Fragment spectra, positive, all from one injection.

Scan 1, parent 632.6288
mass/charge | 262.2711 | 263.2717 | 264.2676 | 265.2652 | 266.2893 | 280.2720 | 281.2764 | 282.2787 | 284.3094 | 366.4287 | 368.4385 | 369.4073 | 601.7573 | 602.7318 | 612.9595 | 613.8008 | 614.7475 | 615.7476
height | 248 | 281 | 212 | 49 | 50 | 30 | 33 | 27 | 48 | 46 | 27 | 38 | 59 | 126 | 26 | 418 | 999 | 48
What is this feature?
Likely inorganic or metal-containing ion. Observed at 3899 s.

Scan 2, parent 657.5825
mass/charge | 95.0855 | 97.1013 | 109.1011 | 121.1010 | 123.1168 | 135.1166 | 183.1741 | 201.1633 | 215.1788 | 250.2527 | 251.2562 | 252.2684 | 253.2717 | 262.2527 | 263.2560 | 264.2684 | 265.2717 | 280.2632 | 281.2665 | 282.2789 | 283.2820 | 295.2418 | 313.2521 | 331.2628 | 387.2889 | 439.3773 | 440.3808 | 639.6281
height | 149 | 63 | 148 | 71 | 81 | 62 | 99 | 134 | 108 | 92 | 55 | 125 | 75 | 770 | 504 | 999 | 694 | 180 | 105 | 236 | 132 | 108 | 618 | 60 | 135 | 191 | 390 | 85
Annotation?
Ion formula C39H78NO6+; adduct and structure open. Class: Glycerolipids. The selected precursor is its M+1 isotope peak. Observed at 3876 s.

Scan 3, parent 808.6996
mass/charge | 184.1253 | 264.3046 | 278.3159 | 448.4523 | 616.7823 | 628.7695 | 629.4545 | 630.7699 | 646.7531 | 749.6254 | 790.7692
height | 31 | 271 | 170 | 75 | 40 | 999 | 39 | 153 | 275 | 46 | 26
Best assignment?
Best ion formula, uncertain: C49H94NO7+. This scan alone may not settle the call. Much of the strong signal is not assigned to this ion. Observed at 3894 s.

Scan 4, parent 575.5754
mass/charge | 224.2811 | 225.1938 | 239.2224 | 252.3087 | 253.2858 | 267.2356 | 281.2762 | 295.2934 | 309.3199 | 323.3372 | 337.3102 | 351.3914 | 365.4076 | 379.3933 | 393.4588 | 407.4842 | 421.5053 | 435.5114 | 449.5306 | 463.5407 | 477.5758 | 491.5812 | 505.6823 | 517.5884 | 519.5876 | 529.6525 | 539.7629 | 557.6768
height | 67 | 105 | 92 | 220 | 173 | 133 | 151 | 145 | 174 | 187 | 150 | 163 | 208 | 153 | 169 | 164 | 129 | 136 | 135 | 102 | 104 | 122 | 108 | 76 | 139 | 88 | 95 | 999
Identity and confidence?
Ion formula C39H75O2+; adduct and structure open. Another ion of the same compound would help confirm this. Much of the strong signal is not assigned to this ion. Observed at 3870 s.

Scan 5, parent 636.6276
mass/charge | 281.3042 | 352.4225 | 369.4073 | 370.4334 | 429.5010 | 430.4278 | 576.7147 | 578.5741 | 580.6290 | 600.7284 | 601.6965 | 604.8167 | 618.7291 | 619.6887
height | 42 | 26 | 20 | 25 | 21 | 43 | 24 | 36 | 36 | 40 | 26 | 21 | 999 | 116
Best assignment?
Ion formula C41H82NO3+; adduct and structure open. This scan alone may not settle the call. Observed at 3903 s.

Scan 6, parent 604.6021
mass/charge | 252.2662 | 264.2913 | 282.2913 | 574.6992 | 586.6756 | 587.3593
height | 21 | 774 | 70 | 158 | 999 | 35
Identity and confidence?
Ion formula C40H78NO2+; adduct and structure open. This scan alone may not settle the call. Much of the strong signal is not assigned to this ion. Observed at 3849 s.

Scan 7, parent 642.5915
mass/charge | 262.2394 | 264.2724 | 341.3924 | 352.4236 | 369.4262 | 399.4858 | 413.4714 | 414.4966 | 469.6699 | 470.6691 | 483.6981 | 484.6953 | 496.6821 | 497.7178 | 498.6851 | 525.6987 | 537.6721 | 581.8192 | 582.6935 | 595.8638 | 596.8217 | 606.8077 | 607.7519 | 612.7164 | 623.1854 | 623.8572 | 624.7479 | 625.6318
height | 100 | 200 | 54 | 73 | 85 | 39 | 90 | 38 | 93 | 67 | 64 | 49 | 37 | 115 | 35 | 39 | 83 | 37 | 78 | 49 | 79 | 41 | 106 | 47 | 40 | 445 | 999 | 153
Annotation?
Best ion formula, uncertain: C39H78NO5+. The selected precursor is its M+2 isotope peak. Observed at 3852 s.

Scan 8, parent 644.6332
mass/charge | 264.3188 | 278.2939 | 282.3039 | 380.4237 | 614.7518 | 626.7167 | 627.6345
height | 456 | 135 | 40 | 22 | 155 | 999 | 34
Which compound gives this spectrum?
Likely inorganic or metal-containing ion. Observed at 3905 s.

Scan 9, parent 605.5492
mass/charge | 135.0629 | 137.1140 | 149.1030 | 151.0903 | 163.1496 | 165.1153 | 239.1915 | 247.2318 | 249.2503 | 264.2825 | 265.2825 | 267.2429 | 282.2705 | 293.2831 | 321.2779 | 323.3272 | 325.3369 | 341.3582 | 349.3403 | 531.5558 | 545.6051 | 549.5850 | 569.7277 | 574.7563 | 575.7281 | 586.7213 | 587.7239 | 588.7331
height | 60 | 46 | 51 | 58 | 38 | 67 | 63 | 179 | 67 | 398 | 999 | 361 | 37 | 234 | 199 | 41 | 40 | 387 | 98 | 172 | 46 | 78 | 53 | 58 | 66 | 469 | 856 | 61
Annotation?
Ion formula C39H73O4+; adduct and structure open. This scan alone may not settle the call. Observed at 3838 s.

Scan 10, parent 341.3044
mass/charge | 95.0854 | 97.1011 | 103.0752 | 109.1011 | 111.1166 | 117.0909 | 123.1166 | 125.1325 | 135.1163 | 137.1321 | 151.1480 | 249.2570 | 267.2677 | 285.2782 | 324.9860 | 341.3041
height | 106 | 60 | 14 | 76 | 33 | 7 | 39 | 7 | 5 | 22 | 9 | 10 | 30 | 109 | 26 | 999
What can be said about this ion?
Likely the lipid MG 18:0 (C21H42O4, [M+H-H2O]+). Observed at 3830 s.
Peak formulas, by exact mass: 95.0854 = C7H11+ | 97.1011 = C7H13+ | 103.0752 = C5H11O2+ | 109.1011 = C8H13+ | 111.1166 = C8H15+ | 117.0909 = C6H13O2+ | 123.1166 = C9H15+ | 125.1325 = C9H17+ | 135.1163 = C10H15+ | 137.1321 = C10H17+ | 151.1480 = C11H19+ | 249.2570 = C18H33+ (loss of C3H8O3) | 267.2677 = C18H35O+ (loss of C3H6O2) | 285.2782 = C18H37O2+ (loss of C3H4O) | 341.3041 = C21H41O3+ (precursor)

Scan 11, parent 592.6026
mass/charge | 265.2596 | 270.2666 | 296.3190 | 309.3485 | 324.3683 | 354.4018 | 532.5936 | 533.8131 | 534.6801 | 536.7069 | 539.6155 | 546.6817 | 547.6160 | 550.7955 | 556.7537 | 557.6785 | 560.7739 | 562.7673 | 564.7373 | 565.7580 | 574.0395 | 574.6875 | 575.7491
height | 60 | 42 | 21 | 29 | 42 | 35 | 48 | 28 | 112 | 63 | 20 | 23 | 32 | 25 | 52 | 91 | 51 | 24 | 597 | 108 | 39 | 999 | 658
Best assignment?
Ion formula C39H78NO2+; adduct and structure open. This scan alone may not settle the call. Observed at 3871 s.

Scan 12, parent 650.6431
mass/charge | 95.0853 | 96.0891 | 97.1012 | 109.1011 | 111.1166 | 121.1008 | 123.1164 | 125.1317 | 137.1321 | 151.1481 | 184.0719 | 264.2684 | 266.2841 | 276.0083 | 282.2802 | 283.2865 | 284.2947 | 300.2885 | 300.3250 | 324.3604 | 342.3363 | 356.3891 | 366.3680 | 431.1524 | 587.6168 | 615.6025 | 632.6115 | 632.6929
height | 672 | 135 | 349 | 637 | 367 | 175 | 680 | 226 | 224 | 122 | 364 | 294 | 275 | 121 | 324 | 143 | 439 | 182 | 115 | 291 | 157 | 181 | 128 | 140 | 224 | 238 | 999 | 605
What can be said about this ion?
Neutral losses: H2O + NH3 to 615.6025. Ranked ion formulas (unconfirmed): C42H84NO3+ (89% of fragment height). If right, neutral C42H83NO3, [M+H]+. Assuming C42H84NO3+: assigned ions: 615.6025 C42H79O2+, 587.6168 C41H79O+, 356.3891 C23H50NO+, 342.3363 C21H44NO2+, 324.3604 C22H46N+, 300.3250 C19H42NO+, 300.2885 C18H38NO2+, 284.2947 C18H38NO+, 282.2802 C18H36NO+, 266.2841 C18H36N+, 264.2684 C18H34N+, 151.1481 C11H19+, 137.1321 C10H17+, 125.1317 C9H17+, 123.1164 C9H15+, 121.1008 C9H13+, 111.1166 C8H15+, 109.1011 C8H13+, 97.1012 C7H13+, 95.0853 C7H11+. Observed at 3843 s.

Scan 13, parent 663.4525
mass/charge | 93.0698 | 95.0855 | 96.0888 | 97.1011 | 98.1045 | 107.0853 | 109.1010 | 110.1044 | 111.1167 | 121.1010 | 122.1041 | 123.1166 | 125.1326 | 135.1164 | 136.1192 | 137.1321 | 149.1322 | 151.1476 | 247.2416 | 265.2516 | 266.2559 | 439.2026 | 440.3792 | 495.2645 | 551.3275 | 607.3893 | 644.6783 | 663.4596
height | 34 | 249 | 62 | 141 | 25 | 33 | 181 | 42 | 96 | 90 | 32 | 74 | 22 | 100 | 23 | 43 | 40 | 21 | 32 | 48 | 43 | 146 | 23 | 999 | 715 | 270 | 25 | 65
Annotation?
[M+H]+ of C42H63O4P; probably Tris(2,4-di-tert-butylphenyl)phosphate, CC(C)(C)c1ccc(OP(=O)(Oc2ccc(C(C)(C)C)cc2C(C)(C)C)Oc2ccc(C(C)(C)C)cc2C(C)(C)C)c(C(C)(C)C)c1 or a near isomer. Observed at 3884 s.
Structure candidates for C42H63O4P [M+H]+, most likely first: Tris(2,4-di-tert-butylphenyl)phosphate, CC(C)(C)c1ccc(OP(=O)(Oc2ccc(C(C)(C)C)cc2C(C)(C)C)Oc2ccc(C(C)(C)C)cc2C(C)(C)C)c(C(C)(C)C)c1: 37% | tris(3,5-ditert-butylphenyl) phosphate, CC(C)(C)c1cc(OP(=O)(Oc2cc(C(C)(C)C)cc(C(C)(C)C)c2)Oc2cc(C(C)(C)C)cc(C(C)(C)C)c2)cc(C(C)(C)C)c1: 4% | none of these: 59%
Peak formulas, by exact mass: 95.0855 = C7H11+ | 97.1011 = C7H13+ | 109.1010 = C8H13+ | 111.1167 = C8H15+ | 121.1010 = C9H13+ | 123.1166 = C9H15+ | 135.1164 = C10H15+ | 137.1321 = C10H17+ | 149.1322 = C11H17+ | 265.2516 = C18H33O+ | 439.2026 = C26H32O4P+ | 495.2645 = C30H40O4P+ | 551.3275 = C34H48O4P+ | 607.3893 = C38H56O4P+ (loss of C4H8) | 663.4596 = C42H64O4P+ (precursor)

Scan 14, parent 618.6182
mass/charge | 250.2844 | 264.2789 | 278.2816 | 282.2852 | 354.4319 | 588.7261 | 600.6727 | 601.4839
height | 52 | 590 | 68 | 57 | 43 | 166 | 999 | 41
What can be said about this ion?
Best ion formula, uncertain: C41H80NO2+. Much of the strong signal is not assigned to this ion. Observed at 3900 s.

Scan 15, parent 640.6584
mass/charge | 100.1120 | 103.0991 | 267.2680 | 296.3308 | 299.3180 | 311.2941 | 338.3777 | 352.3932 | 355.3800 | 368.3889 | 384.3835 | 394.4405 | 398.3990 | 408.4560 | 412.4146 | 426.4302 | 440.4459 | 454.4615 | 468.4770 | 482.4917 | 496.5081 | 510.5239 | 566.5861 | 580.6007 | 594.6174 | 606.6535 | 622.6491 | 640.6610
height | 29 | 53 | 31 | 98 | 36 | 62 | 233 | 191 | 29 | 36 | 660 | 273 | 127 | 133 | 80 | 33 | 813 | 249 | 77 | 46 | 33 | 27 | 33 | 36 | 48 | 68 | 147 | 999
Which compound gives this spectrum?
Best ion formula, uncertain: C41H86NO3+. Observed at 3895 s.
Peak formulas, by exact mass: 296.3308 = C20H42N+ | 311.2941 = C20H39O2+ | 338.3777 = C23H48N+ | 352.3932 = C24H50N+ | 368.3889 = C24H50NO+ | 384.3835 = C24H50NO2+ | 394.4405 = C27H56N+ | 398.3990 = C25H52NO2+ | 408.4560 = C28H58N+ | 412.4146 = C26H54NO2+ | 426.4302 = C27H56NO2+ | 440.4459 = C28H58NO2+ | 454.4615 = C29H60NO2+ | 468.4770 = C30H62NO2+ | 482.4917 = C31H64NO2+ | 496.5081 = C32H66NO2+ | 566.5861 = C37H76NO2+ (loss of C4H10O) | 580.6007 = C38H78NO2+ (loss of C3H8O) | 594.6174 = C39H80NO2+ (loss of C2H6O) | 622.6491 = C41H84NO2+ (loss of H2O) | 640.6610 = C41H86NO3+ (precursor)

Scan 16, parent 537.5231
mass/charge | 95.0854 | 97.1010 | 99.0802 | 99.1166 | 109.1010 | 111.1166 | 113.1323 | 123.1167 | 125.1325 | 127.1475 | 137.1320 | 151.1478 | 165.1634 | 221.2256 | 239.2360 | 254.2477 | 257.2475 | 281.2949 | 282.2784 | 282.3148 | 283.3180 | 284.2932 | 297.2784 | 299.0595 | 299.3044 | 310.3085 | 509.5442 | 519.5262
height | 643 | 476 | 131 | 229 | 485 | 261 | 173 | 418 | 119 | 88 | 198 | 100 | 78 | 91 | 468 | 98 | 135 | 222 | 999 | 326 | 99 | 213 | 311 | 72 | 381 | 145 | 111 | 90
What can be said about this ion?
Low-mass fragments fit 127.1475 C9H19+, 125.1325 C9H17+, 113.1323 C8H17+, 111.1166 C8H15+, 99.1166 C7H15+, 97.1010 C7H13+. Observed at 3831 s.

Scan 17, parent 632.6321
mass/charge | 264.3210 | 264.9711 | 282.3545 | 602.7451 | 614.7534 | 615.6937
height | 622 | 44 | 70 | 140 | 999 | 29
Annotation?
Ion formula C42H82NO2+; adduct and structure open. This scan alone may not settle the call. Much of the strong signal is not assigned to this ion. Observed at 3832 s.

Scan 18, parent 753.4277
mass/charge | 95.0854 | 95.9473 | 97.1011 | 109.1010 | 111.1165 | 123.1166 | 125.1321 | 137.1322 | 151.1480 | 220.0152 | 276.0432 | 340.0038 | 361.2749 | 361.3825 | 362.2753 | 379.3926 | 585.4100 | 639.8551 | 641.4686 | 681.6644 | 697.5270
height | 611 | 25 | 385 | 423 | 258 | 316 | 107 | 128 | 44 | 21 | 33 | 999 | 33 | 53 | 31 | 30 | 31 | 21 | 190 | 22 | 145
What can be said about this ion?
Low-mass fragments fit 125.1321 C9H17+, 111.1165 C8H15+, 97.1011 C7H13+. Observed at 3868 s.

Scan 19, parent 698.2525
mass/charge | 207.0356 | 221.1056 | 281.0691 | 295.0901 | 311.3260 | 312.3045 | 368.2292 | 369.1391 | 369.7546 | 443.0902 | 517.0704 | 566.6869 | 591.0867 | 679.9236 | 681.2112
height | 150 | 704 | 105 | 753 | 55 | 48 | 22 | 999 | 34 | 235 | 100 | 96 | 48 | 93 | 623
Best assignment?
Likely siloxane background ion. This scan alone may not settle the call. Observed at 3834 s.

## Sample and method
Source: Homo sapiens
Acquired on: LTQ Orbitrap Velos
Material: primary lung fibroblasts
Time: 24 h
Method: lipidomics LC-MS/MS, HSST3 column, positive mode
Treatment: mock infection (control)
Data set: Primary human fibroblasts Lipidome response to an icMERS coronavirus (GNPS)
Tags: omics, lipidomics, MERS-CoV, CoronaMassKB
